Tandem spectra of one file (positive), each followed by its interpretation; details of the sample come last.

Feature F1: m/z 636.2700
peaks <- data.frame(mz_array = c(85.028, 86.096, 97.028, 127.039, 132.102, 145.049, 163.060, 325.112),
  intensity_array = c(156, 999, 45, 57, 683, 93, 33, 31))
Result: Ranked ion formulas (unconfirmed): C24H46NO18+, score 0.89. Under C24H46NO18+: assigned ions: 145.049 C6H9O4+, 132.102 C6H14NO2+, 127.039 C6H7O3+, 97.028 C5H5O2+, 86.096 C5H12N+, 85.028 C4H5O2+. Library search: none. Observed at 0.4 min.

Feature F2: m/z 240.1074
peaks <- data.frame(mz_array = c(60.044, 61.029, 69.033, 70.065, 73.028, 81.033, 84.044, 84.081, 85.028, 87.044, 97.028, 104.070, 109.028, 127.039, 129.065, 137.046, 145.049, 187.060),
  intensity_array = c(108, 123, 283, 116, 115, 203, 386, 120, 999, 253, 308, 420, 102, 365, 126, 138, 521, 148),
  assignment = c(NA, "C2H5O2+", "C4H5O+", NA, "C3H5O2+", "C5H5O+", NA, NA, "C4H5O2+", "C4H7O2+", "C5H5O2+", NA, "C6H5O2+", "C6H7O3+", NA, NA, "C6H9O4+ (C2H9NO3 lost)", "C8H11O5+ (2 H2O + NH3 lost)"))
Result: Best ion formula, uncertain: C8H18NO7+. (p = 0.86). Observed at 0.4 min.

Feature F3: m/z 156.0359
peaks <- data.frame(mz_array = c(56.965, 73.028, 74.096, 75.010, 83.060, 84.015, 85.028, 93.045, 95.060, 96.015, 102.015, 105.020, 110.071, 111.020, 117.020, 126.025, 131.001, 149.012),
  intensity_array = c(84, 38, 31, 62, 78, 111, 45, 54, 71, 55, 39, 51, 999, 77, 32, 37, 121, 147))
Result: By mass alone: 95.060 C5H7N2+, 93.045 C5H5N2+, 83.060 C4H7N2+. No confident formula. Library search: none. Observed at 0.4 min.

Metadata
Organism or sample type: Mus musculus
Mass spectrometer: Q Exactive
This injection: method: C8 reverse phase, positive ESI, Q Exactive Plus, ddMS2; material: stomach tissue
Project: Mice GIMap Stomach Positive
